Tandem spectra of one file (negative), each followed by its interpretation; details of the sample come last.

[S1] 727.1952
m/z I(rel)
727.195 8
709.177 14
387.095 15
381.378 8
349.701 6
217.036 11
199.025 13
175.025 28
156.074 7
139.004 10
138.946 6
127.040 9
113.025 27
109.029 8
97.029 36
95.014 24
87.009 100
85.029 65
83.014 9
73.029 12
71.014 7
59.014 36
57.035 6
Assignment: Likely formula C28H40O22 ([M-H]-, ion C28H39O22-). CE 27.5.
Peak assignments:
- 57.035 C3H5O-
- 59.014 C2H3O2-
- 71.014 C3H3O2-
- 73.029 C3H5O2-
- 83.014 C4H3O2-
- 85.029 C4H5O2-
- 87.009 C3H3O3-
- 95.014 C5H3O2-
- 97.029 C5H5O2-
- 109.029 C6H5O2-
- 113.025 C5H5O3-
- 127.040 C6H7O3-
- 175.025 C6H7O6-
- 199.025 C8H7O6-
- 217.036 C8H9O7-
- 387.095 C16H19O11-
- 727.195 C28H39O22- precursor

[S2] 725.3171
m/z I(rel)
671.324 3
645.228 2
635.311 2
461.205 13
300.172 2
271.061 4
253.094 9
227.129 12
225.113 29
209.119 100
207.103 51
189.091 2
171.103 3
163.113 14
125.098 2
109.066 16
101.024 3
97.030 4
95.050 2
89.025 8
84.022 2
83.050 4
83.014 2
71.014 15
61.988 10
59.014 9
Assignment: Low-mass fragments fit 163.113 C11H15O-, 109.066 C7H9O-, 89.025 C3H5O3-, 71.014 C3H3O2-, 59.014 C2H3O2-. CE 27.5.

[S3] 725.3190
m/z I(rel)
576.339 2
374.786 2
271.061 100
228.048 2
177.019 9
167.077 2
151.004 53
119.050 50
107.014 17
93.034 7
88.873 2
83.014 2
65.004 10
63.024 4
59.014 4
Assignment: Low-mass fragments fit 93.034 C6H5O-. Formula candidates: C40H45N4O9- 0.12. CE 27.5.

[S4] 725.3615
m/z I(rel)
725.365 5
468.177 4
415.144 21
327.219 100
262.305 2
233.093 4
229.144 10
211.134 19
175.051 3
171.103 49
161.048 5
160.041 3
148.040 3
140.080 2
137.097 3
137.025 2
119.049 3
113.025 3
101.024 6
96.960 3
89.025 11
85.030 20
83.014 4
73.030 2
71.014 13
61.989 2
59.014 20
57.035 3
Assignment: Ion formula probably C33H57O17-. CE 27.5.
Peak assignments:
- 59.014 C2H3O2-
- 71.014 C3H3O2-
- 83.014 C4H3O2-
- 85.030 C4H5O2-
- 89.025 C3H5O3-
- 101.024 C4H5O3-
- 171.103 C9H15O3-
- 211.134 C12H19O3-
- 327.219 C18H31O5-
- 725.365 C33H57O17- precursor

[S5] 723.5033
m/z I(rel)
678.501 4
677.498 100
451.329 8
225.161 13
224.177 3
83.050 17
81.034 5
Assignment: Neutral losses: CH2O2 to 677.498. Low-mass fragments fit 83.050 C5H7O-, 81.034 C5H5O-. CE 27.5.

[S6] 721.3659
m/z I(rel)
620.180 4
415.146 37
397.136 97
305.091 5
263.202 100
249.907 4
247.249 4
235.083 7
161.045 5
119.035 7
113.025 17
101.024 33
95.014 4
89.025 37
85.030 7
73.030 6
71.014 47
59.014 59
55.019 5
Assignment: Ion formula probably C34H57O16-. CE 27.5.
Peak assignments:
- 55.019 C3H3O-
- 59.014 C2H3O2-
- 71.014 C3H3O2-
- 73.030 C3H5O2-
- 85.030 C4H5O2-
- 89.025 C3H5O3-
- 95.014 C5H3O2-
- 101.024 C4H5O3-
- 113.025 C5H5O3-
- 119.035 C4H7O4-
- 161.045 C6H9O5-
- 235.083 C9H15O7-
- 263.202 C17H27O2-
- 397.136 C15H25O12-
- 415.146 C15H27O13-

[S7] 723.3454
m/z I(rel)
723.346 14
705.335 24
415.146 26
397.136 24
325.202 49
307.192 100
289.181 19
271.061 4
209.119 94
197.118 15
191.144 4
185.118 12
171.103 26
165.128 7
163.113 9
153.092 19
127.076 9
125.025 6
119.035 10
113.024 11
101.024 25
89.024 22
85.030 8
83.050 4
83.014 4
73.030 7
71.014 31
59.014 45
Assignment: Ion formula probably C33H55O17-. CE 27.5.
Peak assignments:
- 59.014 C2H3O2-
- 71.014 C3H3O2-
- 73.030 C3H5O2-
- 83.050 C5H7O-
- 85.030 C4H5O2-
- 89.024 C3H5O3-
- 101.024 C4H5O3-
- 113.024 C5H5O3-
- 119.035 C4H7O4-
- 125.025 C6H5O3-
- 127.076 C7H11O2-
- 153.092 C9H13O2-
- 163.113 C11H15O-
- 165.128 C11H17O-
- 171.103 C9H15O3-
- 185.118 C10H17O3-
- 197.118 C11H17O3-
- 209.119 C12H17O3-
- 289.181 C18H25O3-
- 307.192 C18H27O4-
- 325.202 C18H29O5-
- 397.136 C15H25O12-
- 415.146 C15H27O13-
- 705.335 C33H53O16- loss of H2O
- 723.346 C33H55O17- precursor

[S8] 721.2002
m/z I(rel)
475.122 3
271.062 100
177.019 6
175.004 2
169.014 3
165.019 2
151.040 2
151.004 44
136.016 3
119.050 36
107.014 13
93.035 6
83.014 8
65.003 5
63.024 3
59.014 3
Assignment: Ion formula probably C33H37O18-. CE 27.5.
Peak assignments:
- 65.003 C4HO-
- 83.014 C4H3O2-
- 93.035 C6H5O-
- 119.050 C8H7O-
- 177.019 C9H5O4-
- 271.062 C15H11O5-

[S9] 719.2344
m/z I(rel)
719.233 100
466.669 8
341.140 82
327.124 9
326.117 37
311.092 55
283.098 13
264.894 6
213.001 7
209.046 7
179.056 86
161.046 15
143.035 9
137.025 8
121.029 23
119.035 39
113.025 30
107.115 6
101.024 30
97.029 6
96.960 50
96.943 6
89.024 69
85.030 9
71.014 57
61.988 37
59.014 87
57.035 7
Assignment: Formula candidates: C38H39O14- 0.68; C26H43N2O21- 0.20. If C38H39O14-: assigned ions: 341.140 C20H21O5-, 327.124 C19H19O5-, 311.092 C18H15O5-, 283.098 C17H15O4-, 209.046 C10H9O5-, 179.056 C6H11O6-, 161.046 C6H9O5-, 143.035 C6H7O4-, 137.025 C7H5O3-, 121.029 C7H5O2-, 119.035 C4H7O4-, 113.025 C5H5O3-, 101.024 C4H5O3-, 97.029 C5H5O2-, 89.024 C3H5O3-, 85.030 C4H5O2-, 71.014 C3H3O2-, 59.014 C2H3O2-, 57.035 C3H5O-. CE 27.5.

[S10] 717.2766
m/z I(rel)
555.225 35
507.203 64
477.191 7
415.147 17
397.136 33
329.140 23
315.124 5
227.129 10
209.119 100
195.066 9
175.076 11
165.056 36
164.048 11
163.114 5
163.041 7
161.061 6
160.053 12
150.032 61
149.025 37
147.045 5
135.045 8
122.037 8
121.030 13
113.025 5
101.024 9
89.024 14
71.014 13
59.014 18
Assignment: Ion formula probably C36H45O15-. CE 27.5.
Peak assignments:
- 59.014 C2H3O2-
- 71.014 C3H3O2-
- 89.024 C3H5O3-
- 101.024 C4H5O3-
- 113.025 C5H5O3-
- 121.030 C7H5O2-
- 135.045 C8H7O2-
- 147.045 C9H7O2-
- 149.025 C8H5O3-
- 150.032 C8H6O3-•
- 160.053 C10H8O2-•
- 161.061 C10H9O2-
- 163.041 C9H7O3-
- 163.114 C11H15O-
- 164.048 C9H8O3-•
- 165.056 C9H9O3-
- 175.076 C11H11O2-
- 195.066 C10H11O4-
- 209.119 C12H17O3-
- 227.129 C12H19O4-
- 315.124 C18H19O5-
- 329.140 C19H21O5-
- 397.136 C15H25O12-
- 415.147 C15H27O13-
- 477.191 C28H29O7-
- 507.203 C29H31O8-
- 555.225 C30H35O10- loss of C6H10O5

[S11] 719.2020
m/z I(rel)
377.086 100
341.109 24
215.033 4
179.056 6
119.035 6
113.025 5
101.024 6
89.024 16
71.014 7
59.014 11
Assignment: Low-mass fragments fit 113.025 C5H5O3-, 101.024 C4H5O3-, 89.024 C3H5O3-, 71.014 C3H3O2-, 59.014 C2H3O2-. CE 27.5.

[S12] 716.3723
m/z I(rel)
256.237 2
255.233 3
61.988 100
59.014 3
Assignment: Formula candidates: C42H55NO7P- 0.29. CE 27.5.

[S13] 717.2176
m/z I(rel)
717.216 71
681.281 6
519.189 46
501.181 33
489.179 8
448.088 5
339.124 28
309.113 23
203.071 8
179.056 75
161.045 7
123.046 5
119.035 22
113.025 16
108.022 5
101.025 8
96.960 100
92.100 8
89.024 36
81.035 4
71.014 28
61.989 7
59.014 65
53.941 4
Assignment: Low-mass fragments fit 123.046 C7H7O2-, 113.025 C5H5O3-, 101.025 C4H5O3-, 89.024 C3H5O3-, 71.014 C3H3O2-, 59.014 C2H3O2-. CE 27.5.

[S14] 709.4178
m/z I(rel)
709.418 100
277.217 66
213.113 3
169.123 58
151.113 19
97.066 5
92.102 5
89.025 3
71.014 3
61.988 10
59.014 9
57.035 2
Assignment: Low-mass fragments fit 169.123 C10H17O2-, 151.113 C10H15O-, 97.066 C6H9O-, 71.014 C3H3O2-, 59.014 C2H3O2-. Formula candidates: C39H57N4O8- 0.09. CE 27.5.

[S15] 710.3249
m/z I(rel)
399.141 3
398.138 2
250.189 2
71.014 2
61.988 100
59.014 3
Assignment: No annotation. CE 27.5.

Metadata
Source given for the study: Cycas revoluta
MS platform: Q Exactive
Data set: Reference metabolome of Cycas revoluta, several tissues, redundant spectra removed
